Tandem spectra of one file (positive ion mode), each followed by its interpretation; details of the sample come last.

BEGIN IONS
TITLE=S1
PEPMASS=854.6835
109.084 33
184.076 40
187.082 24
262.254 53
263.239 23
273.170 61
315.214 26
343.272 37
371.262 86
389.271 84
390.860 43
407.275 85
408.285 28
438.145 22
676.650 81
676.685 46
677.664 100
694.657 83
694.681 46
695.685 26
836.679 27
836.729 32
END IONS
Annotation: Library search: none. Formula: undetermined. Losses from the precursor: H2O to 836.679. Elutes at 5.8 min. CE 20.

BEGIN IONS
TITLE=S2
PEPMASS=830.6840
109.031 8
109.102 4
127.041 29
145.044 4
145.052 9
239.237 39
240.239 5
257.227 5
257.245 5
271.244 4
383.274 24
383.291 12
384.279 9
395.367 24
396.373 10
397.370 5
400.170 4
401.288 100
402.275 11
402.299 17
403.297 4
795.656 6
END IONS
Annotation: The ion is C51H92NO7+. Class: Steroids and steroid derivatives. A better scan would help confirm this. Confidence 0.97. Elutes at 5.9 min. CE 20.
Fragment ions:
  239.237 = C16H31O+
  257.227 = C19H29+
  257.245 = C16H33O2+
  271.244 = C20H31+
  383.274 = C29H35+
  383.291 = C26H39O2+
  395.367 = C29H47+
  402.299 = C25H40NO3+
  403.297 = C29H39O+
  795.656 = C51H87O6+ (loss of H2O + NH3)

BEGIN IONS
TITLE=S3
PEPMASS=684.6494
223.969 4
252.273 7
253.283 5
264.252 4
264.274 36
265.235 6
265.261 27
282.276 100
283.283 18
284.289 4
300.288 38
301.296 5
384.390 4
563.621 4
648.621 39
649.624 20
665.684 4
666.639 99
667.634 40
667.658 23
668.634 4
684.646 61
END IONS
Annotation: C42H86NO5+; most likely C42H85NO5 as [M+H]+. No structure assigned. Class: Sphingolipids. A better scan would help confirm this. Confidence 0.92. Elutes at 5.9 min. CE 20.
Fragment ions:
  282.276 = C18H36NO+
  300.288 = C18H38NO2+
  666.639 = C42H84NO4+ (loss of H2O)
  684.646 = C42H86NO5+ (precursor)

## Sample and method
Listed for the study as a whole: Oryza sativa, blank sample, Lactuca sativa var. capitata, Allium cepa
Mass spectrometer: Waters Xevo G2 Q-Tof
Sample metadata: cultivar: Aurum; growth med: soil (promix and vermiculite); tissue: leaf, stem
Study: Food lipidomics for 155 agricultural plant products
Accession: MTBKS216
